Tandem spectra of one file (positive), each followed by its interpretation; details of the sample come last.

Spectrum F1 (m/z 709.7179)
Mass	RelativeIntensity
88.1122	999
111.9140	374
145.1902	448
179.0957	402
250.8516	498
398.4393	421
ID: Tentative composition C45H93N2O3+. A better scan would help confirm this. Elutes at 560 s. Energy setting: 21.

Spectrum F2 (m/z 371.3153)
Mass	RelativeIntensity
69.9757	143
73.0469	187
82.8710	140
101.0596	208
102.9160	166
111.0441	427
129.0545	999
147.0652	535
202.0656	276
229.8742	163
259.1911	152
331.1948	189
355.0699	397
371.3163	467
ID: Likely Di(2-ethylhexyl) adipate, CCCCC(CC)COC(=O)CCCCC(=O)OCC(CC)CCCC (C22H42O4, [M+H]+). Likely class: Fatty Acyls. A better scan would help confirm this. Confidence 0.70. Elutes at 560 s. Energy setting: 21.
Structure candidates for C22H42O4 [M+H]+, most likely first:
- Di(2-ethylhexyl) adipate, CCCCC(CC)COC(=O)CCCCC(=O)OCC(CC)CCCC, p=0.70
- Dioctyl adipate, CCCCCCCCOC(=O)CCCCC(=O)OCCCCCCCC, p=0.06
- other, p=0.24

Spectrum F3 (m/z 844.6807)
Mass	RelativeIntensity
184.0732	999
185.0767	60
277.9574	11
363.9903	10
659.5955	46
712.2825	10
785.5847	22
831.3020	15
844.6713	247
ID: Main product ions: 659.5955 C43H79O4+, 184.0732 C5H15NO4P+. C48H95NO8P+; most likely C48H94NO8P as [M+H]+. No structure assigned. Confidence 0.88. The spectrum may be mixed. Elutes at 561 s. Energy setting: 21.

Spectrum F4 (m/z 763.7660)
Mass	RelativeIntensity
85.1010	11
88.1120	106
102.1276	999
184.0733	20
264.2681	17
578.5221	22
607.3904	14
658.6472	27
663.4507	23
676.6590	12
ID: No annotation. Elutes at 561 s. Energy setting: 21.

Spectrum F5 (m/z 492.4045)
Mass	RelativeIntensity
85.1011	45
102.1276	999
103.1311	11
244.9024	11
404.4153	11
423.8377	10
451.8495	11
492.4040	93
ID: Tentative composition C30H54NO4+. A better scan would help confirm this. Confidence 0.80. Elutes at 561 s. Energy setting: 21.

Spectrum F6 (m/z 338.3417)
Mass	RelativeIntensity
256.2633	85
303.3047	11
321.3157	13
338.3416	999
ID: Precursor loses NH3 to 321.3157, H2O + NH3 to 303.3047. Peaks explained: 321.3157 C22H41O+, 256.2633 C16H34NO+. C22H44NO+; most likely C22H43NO as [M+H]+. No structure assigned. Confidence 0.75. Elutes at 561 s. Energy setting: 21.
Structure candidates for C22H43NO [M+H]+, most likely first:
- N-cyclohexylhexadecanamide, CCCCCCCCCCCCCCCC(=O)NC1CCCCC1, p=0.11
- other, p=0.89

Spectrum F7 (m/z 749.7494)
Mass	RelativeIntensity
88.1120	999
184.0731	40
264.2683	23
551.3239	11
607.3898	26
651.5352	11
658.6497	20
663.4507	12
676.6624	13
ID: Formula candidates: C48H97N2O3+ (55% of fragment height). Elutes at 562 s. Energy setting: 21.

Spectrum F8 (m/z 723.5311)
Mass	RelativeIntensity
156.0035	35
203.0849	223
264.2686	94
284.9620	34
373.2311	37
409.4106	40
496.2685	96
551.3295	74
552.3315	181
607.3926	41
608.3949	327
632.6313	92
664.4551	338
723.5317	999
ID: Formula candidates: C44H71N2O6+ (61% of fragment height). The spectrum may be mixed. Elutes at 562 s. Energy setting: 21.

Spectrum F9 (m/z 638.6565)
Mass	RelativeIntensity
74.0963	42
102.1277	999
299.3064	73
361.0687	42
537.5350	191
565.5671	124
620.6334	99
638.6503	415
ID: Formula candidates: C40H84N3O2+ (81% of fragment height). Elutes at 562 s. Energy setting: 21.

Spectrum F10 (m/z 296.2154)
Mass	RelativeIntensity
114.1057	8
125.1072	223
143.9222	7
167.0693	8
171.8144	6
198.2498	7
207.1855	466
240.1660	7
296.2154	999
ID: Formula candidates: C16H30N3S+ (74% of fragment height). Top candidate: [M+H]+ of C16H29N3S. If C16H30N3S+: fragment formulas: 207.1855 C13H23N2+, 125.1072 C7H13N2+. Elutes at 562 s. Energy setting: 21.

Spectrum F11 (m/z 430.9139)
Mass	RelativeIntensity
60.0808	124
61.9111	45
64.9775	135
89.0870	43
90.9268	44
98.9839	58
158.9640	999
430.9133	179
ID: Likely inorganic or metal-containing ion. Confidence 0.80. The spectrum may be mixed. Elutes at 563 s. Energy setting: 21.

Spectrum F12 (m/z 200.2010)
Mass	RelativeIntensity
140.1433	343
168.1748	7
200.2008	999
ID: C12H26NO+; most likely C12H25NO as [M+H]+. No structure assigned. Confidence 0.76. Elutes at 563 s. Energy setting: 21.

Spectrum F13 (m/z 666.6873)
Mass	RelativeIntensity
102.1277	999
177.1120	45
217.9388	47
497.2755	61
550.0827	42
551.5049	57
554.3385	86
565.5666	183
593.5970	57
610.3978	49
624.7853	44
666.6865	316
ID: Formula candidates: C42H88N3O2+ (47% of fragment height). Elutes at 563 s. Energy setting: 21.

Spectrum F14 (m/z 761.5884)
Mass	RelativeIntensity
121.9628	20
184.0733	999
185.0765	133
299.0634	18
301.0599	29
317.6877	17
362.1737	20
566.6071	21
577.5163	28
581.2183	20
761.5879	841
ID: [M+H]+ of PC 34:1, C42H82NO8P. What was isolated is the M+1 isotope of that ion. Confidence 0.90. Elutes at 564 s. Energy setting: 21.

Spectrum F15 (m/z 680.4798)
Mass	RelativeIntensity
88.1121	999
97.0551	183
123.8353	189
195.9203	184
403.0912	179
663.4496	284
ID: Tentative composition C42H67NO4P+. A better scan would help confirm this. Elutes at 564 s. Energy setting: 21.

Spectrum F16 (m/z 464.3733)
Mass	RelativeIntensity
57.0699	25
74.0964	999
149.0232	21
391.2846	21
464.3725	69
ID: Tentative composition C28H50NO4+. Confidence 0.78. Elutes at 564 s. Energy setting: 21.

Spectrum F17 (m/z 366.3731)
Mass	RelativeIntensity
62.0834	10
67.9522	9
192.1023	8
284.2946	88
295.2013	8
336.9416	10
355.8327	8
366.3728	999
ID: Tentative composition C24H48NO+. Confidence 0.84. Elutes at 564 s. Energy setting: 21.
Structure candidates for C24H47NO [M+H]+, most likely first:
- N-cyclohexyloctadecanamide, CCCCCCCCCCCCCCCCCC(=O)NC1CCCCC1, p=0.13
- other, p=0.87

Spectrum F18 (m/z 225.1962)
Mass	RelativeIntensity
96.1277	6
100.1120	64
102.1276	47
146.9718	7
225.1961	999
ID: Main product ions: 102.1276 C6H16N+, 100.1120 C6H14N+. C13H25N2O+; most likely C13H24N2O as [M+H]+. No structure assigned. Confidence 0.74. Elutes at 565 s. Energy setting: 21.
Structure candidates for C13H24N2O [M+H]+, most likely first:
- Dicyclohexylurea, O=C(NC1CCCCC1)NC1CCCCC1, p=0.36
- other, p=0.64

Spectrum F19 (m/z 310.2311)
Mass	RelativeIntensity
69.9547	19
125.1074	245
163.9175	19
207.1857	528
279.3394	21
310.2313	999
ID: Tentative composition C17H32N3S+. A better scan would help confirm this. Confidence 0.79. Elutes at 566 s. Energy setting: 21.
Structure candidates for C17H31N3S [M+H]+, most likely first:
- N,N'-dicyclohexylthiomorpholine-4-carboximidamide, C1CCC(N=C(NC2CCCCC2)N2CCSCC2)CC1, p=0.10
- other, p=0.90

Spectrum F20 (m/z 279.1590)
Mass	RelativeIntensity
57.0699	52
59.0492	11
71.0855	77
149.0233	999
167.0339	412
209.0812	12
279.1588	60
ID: Tentatively MEHP, CCCCC(CC)COC(=O)c1ccccc1C(=O)O (C16H22O4, [M+H]+). Confidence 0.67. Elutes at 567 s. Energy setting: 21.
Structure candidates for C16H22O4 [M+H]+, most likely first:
- MEHP, CCCCC(CC)COC(=O)c1ccccc1C(=O)O, p=0.67
- Octyl hydrogen phthalate, CCCCCCCCOC(=O)c1ccccc1C(=O)O, p=0.04
- other, p=0.29

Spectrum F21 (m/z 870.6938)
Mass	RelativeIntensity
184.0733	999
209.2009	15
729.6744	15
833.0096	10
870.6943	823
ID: C50H97NO8P+; most likely C50H96NO8P as [M+H]+. No structure assigned. Confidence 0.81. Elutes at 567 s. Energy setting: 21.

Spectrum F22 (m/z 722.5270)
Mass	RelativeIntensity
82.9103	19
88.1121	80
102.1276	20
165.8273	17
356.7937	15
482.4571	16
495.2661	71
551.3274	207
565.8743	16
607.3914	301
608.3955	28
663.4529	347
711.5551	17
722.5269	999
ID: Precursor loses C3H9N to 663.4529. Formula candidates: C45H73NO4P+ (69% of fragment height). Elutes at 567 s. Energy setting: 21.

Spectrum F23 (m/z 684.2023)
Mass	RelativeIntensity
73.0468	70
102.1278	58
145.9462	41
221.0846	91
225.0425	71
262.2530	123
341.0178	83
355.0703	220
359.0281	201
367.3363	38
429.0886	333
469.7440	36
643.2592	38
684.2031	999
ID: Likely siloxane background ion. Confidence 0.95. Elutes at 567 s. Energy setting: 21.

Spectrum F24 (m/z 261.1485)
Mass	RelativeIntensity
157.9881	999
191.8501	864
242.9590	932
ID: Ion formula C16H21O3+; adduct and structure open. A better scan would help confirm this. Elutes at 568 s. Energy setting: 21.

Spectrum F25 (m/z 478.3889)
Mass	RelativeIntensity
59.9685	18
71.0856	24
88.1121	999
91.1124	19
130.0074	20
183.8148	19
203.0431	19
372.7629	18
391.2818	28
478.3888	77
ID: Tentative composition C29H52NO4+. Confidence 0.78. Elutes at 568 s. Energy setting: 21.

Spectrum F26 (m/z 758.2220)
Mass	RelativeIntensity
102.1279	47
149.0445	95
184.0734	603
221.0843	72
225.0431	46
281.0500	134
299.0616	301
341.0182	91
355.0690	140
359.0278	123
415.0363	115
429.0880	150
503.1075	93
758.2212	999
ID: Unknown. Elutes at 569 s. Energy setting: 21.

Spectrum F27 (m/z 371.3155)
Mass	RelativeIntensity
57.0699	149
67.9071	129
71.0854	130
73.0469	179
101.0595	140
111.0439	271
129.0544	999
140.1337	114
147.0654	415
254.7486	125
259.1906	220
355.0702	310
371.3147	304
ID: Likely Di(2-ethylhexyl) adipate, CCCCC(CC)COC(=O)CCCCC(=O)OCC(CC)CCCC (C22H42O4, [M+H]+). Confidence 0.90. Elutes at 569 s. Energy setting: 21.
Structure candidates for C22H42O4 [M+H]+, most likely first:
- Di(2-ethylhexyl) adipate, CCCCC(CC)COC(=O)CCCCC(=O)OCC(CC)CCCC, p=0.90
- Dioctyl adipate, CCCCCCCCOC(=O)CCCCC(=O)OCCCCCCCC, p=0.03
- other, p=0.07

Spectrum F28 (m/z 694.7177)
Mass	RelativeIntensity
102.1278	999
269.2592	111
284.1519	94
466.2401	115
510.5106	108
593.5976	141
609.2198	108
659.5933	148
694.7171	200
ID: No annotation. Elutes at 569 s. Energy setting: 21.

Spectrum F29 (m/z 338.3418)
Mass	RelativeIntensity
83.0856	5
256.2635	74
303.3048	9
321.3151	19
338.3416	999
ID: Precursor loses NH3 to 321.3151, H2O + NH3 to 303.3048. Main product ions: 321.3151 C22H41O+, 303.3048 C22H39+, 256.2635 C16H34NO+, 83.0856 C6H11+. C22H44NO+; most likely C22H43NO as [M+H]+. No structure assigned. Confidence 0.75. Elutes at 570 s. Energy setting: 21.
Structure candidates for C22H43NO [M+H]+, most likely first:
- N-cyclohexylhexadecanamide, CCCCCCCCCCCCCCCC(=O)NC1CCCCC1, p=0.11
- other, p=0.89

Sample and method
Source: Homo sapiens; human cytomegalovirus
MS platform: Thermo Orbitrap Exploris 240
Strain: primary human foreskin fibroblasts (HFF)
Dose: 100 ug/mL
Treatment: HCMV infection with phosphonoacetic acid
Method: positive mode, reversed phase C18
Material: cultured primary fibroblast cells
Time: 72 hours post infection
Study: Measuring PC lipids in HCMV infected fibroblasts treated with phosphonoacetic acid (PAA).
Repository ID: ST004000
